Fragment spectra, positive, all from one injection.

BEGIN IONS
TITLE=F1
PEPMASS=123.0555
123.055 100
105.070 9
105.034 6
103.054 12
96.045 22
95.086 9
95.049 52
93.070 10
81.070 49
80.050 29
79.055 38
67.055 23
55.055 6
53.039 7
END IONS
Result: Mass differences fit HCN to 96.045, HNCO to 80.050. Main product ions: 96.045 C5H6NO+, 80.050 C5H6N+, 67.055 C5H7+, 55.055 C4H7+, 53.039 C4H5+. Ion formula C6H7N2O+; adduct and structure open. Observed at 0.2 min.

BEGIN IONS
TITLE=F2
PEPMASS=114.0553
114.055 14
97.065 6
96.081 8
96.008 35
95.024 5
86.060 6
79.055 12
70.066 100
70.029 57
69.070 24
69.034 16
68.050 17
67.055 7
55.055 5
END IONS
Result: Mass differences fit CO2 to 70.066, CH3NO to 69.034, CH2O2 to 68.050. C5H8NO2+; most likely C5H7NO2 as [M+H]+. No structure assigned. Confidence 0.81. Observed at 0.2 min.

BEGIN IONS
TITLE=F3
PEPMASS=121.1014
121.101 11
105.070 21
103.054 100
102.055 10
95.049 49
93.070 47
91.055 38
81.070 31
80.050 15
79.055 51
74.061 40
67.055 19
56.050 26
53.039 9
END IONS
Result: Mass differences fit C2H4 to 93.070, C3H6 to 79.055. Ion formula C9H13+; adduct and structure open. Observed at 0.2 min.

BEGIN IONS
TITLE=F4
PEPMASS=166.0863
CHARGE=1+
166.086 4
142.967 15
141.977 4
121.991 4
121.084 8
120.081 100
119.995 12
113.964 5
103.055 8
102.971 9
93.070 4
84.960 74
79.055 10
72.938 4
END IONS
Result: Mass differences fit CH2O2 to 120.081. C9H12NO2+; most likely C9H11NO2 as [M+H]+. No structure assigned. Some main peaks are unassigned, so the spectrum may be mixed. Observed at 0.2 min.

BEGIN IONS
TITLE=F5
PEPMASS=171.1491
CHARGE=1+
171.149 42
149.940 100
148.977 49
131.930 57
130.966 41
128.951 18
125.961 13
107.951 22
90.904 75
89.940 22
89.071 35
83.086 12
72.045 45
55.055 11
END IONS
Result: Tentative composition C9H19N2O+. A better scan would help confirm this. Some main peaks are unassigned, so the spectrum may be mixed. Observed at 0.2 min.

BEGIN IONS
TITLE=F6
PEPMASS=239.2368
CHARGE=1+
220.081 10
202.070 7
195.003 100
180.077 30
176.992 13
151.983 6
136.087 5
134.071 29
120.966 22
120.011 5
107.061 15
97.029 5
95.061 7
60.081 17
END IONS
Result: Ion formula C16H31O+; adduct and structure open. A better scan would help confirm this. Some main peaks are unassigned, so the spectrum may be mixed. Observed at 0.2 min.

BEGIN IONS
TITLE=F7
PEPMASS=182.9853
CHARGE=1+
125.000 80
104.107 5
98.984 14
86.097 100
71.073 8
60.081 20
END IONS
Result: Probably not a sample metabolite as such: iron adduct ion, FeC5H7N2O2+. A better scan would help confirm this. Confidence 0.91. Observed at 0.2 min.

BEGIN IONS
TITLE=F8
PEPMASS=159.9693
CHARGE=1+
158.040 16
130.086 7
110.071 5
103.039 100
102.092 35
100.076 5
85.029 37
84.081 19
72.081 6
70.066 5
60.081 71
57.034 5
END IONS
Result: Reads as inorganic or metal-containing ion. A better scan would help confirm this. Confidence 0.65. Observed at 0.2 min.

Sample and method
Sample origin: Mus musculus
Instrument: Q Exactive Plus
Preparation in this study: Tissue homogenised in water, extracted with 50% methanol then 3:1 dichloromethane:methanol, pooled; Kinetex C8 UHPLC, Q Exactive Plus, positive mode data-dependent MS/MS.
Health: acute Chagas disease
Material: liver
Treatment: infected, vehicle (water)
Time: 17 days after infection
Strain: C3H/HeJ
Method: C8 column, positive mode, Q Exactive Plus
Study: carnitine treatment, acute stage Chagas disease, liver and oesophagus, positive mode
